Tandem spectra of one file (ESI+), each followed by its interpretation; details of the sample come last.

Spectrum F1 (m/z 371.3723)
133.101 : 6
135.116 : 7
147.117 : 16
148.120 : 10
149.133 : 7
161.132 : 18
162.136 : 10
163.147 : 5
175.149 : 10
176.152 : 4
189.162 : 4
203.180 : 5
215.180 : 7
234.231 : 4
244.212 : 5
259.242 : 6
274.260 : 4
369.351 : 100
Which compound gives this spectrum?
Small ions: 161.132 C12H17+, 149.133 C11H17+, 147.117 C11H15+, 135.116 C10H15+, 133.101 C10H13+. RT 11.1 min.

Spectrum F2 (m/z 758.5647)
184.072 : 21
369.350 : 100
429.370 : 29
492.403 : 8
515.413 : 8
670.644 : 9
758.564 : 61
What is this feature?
Tentative composition C42H81NO8P+. RT 11.3 min.
Assigned peaks: m/z 758.564 C42H81NO8P+ (precursor); m/z 492.403 C30H54NO4+; m/z 429.370 C29H49O2+; m/z 369.350 C27H45+; m/z 184.072 C5H15NO4P+

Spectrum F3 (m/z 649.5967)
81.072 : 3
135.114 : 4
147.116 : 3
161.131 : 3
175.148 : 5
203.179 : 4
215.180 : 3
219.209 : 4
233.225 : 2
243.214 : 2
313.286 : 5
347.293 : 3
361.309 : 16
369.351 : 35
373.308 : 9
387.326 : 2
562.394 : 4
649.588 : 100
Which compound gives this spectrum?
A weak lead: CE 18:2, C45H76O2, [M+H]+. RT 10.7 min.
Assigned peaks: m/z 649.588 C45H77O2+ (precursor); m/z 387.326 C26H43O2+; m/z 373.308 C25H41O2+; m/z 369.351 C27H45+; m/z 361.309 C24H41O2+; m/z 347.293 C23H39O2+; m/z 233.225 C17H29+; m/z 219.209 C16H27+; m/z 215.180 C16H23+; m/z 203.179 C15H23+; m/z 175.148 C13H19+; m/z 161.131 C12H17+; m/z 147.116 C11H15+

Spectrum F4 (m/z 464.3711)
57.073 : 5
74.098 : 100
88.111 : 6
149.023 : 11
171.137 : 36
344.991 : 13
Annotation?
Tentative composition C28H50NO4+. A better scan would help confirm this. RT 9.5 min.

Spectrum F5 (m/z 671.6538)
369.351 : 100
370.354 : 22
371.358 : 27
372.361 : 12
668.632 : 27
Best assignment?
Candidate ion formulas, none certain: C42H87O5+ (score 0.51, explains 73%). The first would be C42H86O5 as [M+H]+. RT 11.0 min.

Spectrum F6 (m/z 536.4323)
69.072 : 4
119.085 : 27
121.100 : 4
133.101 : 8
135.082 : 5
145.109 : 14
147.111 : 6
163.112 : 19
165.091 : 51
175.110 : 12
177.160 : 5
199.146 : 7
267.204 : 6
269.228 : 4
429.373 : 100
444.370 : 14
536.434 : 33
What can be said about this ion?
Small ions: 147.111 C6H15N2O2+, 133.101 C10H13+, 119.085 C9H11+. RT 10.1 min.

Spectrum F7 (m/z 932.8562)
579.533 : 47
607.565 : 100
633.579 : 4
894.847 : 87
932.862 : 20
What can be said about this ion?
Tentative composition C59H114NO6+. RT 11.2 min.
Assigned peaks: m/z 932.862 C59H114NO6+ (precursor); m/z 894.847 C56H112NO6+ (C3H2 lost); m/z 633.579 C41H77O4+; m/z 607.565 C39H75O4+; m/z 579.533 C37H71O4+

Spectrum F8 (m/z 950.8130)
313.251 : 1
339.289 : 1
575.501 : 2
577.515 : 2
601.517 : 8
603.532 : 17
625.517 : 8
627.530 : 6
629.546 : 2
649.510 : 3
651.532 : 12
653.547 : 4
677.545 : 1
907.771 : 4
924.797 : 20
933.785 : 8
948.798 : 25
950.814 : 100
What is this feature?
The ion is C61H108NO6+. Likely class: Glycerolipids. RT 10.4 min.
Assigned peaks: m/z 950.814 C61H108NO6+ (precursor); m/z 933.785 C61H105O6+ (NH3 lost); m/z 924.797 C59H106NO6+ (C2H2 lost); m/z 907.771 C59H103O6+ (C2H5N lost); m/z 677.545 C45H73O4+; m/z 653.547 C43H73O4+; m/z 651.532 C43H71O4+; m/z 629.546 C41H73O4+; m/z 627.530 C41H71O4+; m/z 625.517 C41H69O4+; m/z 603.532 C39H71O4+; m/z 601.517 C39H69O4+; m/z 577.515 C37H69O4+; m/z 575.501 C37H67O4+; m/z 339.289 C21H39O3+; m/z 313.251 C22H33O+

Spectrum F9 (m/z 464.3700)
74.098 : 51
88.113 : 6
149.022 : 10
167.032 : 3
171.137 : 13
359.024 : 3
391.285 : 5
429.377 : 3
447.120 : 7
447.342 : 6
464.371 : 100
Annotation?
Neutral losses: NH3 to 447.342. Small ions: 88.113 C5H14N+. RT 12.8 min.

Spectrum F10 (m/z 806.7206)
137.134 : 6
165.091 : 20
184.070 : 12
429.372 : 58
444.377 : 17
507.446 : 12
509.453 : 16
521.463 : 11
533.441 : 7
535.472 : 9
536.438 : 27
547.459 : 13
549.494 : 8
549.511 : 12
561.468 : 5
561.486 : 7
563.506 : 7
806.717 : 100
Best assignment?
Tentative composition C50H96NO6+. Likely class: Glycerolipids. RT 10.1 min.
Assigned peaks: m/z 806.717 C50H96NO6+ (precursor); m/z 563.506 C36H67O4+; m/z 561.486 C36H65O4+; m/z 547.459 C34H61NO4+•; m/z 535.472 C34H63O4+; m/z 533.441 C33H59NO4+•; m/z 509.453 C32H61O4+; m/z 429.372 C29H49O2+; m/z 165.091 C10H13O2+

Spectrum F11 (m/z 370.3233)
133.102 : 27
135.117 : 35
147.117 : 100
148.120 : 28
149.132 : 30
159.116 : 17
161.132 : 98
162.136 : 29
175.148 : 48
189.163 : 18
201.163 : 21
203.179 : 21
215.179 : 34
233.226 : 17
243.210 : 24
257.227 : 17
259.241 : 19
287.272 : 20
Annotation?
Small ions: 161.132 C12H17+, 159.116 C12H15+, 149.132 C11H17+, 147.117 C11H15+, 135.117 C10H15+, 133.102 C10H13+. RT 11.1 min.

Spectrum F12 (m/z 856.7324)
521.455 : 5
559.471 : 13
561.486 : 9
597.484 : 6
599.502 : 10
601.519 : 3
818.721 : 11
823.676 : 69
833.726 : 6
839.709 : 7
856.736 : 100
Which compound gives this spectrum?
The ion is C54H98NO6+. RT 9.9 min.

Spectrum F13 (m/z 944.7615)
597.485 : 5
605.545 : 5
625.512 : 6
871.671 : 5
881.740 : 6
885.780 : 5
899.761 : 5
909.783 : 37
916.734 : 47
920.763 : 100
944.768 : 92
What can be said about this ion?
Tentative composition C61H102NO6+. A better scan would help confirm this. RT 9.7 min.

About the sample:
Source: Homo sapiens
Material: plasma
Project: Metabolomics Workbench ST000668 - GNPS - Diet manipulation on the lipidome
Keywords: Metabolomics Workbench, ST000668, MS analysis
